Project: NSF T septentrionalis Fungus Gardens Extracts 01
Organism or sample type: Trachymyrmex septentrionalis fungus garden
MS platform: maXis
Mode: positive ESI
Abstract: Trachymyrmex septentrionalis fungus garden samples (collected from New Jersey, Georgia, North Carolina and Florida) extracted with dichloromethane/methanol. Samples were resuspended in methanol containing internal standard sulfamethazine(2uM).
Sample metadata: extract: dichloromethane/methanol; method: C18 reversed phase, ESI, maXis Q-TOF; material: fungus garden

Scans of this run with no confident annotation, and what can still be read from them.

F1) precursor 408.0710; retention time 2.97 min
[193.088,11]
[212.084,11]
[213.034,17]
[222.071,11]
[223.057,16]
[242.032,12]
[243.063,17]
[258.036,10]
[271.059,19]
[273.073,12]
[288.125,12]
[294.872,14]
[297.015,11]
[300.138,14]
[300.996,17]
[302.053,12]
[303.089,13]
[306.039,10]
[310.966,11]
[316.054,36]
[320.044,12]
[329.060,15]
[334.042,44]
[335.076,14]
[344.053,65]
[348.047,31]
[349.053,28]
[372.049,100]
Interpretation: Mass differences fit 2 H2O to 372.049. Candidate ion formulas, none certain: C18H14F3N3O3P+ (score 0.49, explains 88%). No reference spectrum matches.

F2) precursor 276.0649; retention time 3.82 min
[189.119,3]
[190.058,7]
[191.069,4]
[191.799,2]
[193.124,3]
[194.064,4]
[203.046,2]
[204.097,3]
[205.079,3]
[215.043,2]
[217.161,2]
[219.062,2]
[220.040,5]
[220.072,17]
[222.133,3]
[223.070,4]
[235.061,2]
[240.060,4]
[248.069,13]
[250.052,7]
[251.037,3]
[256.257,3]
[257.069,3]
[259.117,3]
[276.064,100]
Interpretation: C17H10NO3+; most likely C17H9NO3 as [M+H]+. No structure assigned.

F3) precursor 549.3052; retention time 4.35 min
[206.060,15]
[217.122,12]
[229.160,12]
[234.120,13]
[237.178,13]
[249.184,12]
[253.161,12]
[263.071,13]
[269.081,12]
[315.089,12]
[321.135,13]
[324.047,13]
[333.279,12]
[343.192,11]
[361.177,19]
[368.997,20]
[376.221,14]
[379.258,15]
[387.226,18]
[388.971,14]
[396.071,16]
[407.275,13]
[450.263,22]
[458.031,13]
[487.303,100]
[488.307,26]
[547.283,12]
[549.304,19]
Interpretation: Ion formula C30H45O9+; adduct and structure open. A better scan would help confirm this.

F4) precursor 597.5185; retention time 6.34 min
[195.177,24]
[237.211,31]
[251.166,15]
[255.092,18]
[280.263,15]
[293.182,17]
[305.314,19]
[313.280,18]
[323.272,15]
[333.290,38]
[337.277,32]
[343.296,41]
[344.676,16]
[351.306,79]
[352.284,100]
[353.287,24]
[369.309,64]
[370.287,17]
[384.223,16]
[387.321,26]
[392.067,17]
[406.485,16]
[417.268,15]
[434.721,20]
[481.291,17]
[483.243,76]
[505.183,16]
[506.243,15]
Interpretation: Tentative composition C35H69N2O5+. Much of the strong signal is not assigned to this ion.

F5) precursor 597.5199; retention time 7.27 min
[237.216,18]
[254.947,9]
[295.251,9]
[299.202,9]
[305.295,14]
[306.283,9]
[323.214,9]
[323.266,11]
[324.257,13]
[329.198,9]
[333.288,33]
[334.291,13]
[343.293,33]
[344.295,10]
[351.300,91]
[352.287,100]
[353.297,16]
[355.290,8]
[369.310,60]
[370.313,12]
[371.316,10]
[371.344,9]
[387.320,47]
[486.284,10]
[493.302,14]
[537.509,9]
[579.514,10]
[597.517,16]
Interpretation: Tentative composition C35H69N2O5+. This spectrum alone may not be enough to confirm it.

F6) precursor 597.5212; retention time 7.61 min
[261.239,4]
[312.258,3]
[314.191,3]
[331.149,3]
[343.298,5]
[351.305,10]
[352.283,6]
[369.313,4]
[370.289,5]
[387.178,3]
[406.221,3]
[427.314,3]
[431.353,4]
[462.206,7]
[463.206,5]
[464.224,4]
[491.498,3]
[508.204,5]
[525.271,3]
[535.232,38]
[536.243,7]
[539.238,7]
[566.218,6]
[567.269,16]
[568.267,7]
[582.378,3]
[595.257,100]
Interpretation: Tentative composition C35H69N2O5+. This spectrum alone may not be enough to confirm it. Much of the strong signal is not assigned to this ion.

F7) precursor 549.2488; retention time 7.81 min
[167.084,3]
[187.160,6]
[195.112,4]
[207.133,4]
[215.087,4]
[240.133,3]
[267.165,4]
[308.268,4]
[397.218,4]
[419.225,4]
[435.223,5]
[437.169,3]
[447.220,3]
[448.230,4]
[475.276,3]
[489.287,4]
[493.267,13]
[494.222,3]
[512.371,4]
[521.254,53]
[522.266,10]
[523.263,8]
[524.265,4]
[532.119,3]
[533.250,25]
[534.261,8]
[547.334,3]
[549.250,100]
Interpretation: Tentative composition C33H33N4O4+.

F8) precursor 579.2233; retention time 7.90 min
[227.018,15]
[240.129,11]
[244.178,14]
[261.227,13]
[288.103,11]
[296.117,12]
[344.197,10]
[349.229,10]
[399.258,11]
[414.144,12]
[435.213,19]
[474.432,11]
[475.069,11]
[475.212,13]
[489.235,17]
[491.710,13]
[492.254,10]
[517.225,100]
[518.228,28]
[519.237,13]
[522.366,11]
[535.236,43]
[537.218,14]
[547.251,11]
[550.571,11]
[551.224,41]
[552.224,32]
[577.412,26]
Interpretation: Tentative composition C33H31N4O6+.
